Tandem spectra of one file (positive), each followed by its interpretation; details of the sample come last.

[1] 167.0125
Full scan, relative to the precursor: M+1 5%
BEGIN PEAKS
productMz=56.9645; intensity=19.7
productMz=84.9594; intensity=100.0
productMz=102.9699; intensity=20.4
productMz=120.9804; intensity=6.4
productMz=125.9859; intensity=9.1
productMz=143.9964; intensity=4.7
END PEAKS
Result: Reads as inorganic or metal-containing ion. Confidence 0.80. Retention 14.1 min. Energy setting: 35.

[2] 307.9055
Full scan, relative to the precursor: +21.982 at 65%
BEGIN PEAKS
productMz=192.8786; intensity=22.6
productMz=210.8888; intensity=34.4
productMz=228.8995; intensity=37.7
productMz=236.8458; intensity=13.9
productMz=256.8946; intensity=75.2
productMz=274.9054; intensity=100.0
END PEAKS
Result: Reads as inorganic or metal-containing ion. Confidence 0.80. Retention 14.1 min. Energy setting: 35.

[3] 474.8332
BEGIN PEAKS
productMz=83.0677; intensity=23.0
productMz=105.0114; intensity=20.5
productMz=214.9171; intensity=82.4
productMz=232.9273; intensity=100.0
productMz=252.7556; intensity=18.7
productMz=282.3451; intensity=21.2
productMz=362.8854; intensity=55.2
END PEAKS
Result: Reads as inorganic or metal-containing ion. This scan alone may not settle the call. Confidence 0.78. Retention 14.1 min. Energy setting: 35.

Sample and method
Organism or sample type: Homo sapiens
Instrument: Obitrap ID-X Tribrid
Run details: decomposition stage: Skeletonised; material: tibial bone; method: HILIC, positive ESI, metabolomics; time: 219 days post-mortem; clinical group: deceased body donor
Title: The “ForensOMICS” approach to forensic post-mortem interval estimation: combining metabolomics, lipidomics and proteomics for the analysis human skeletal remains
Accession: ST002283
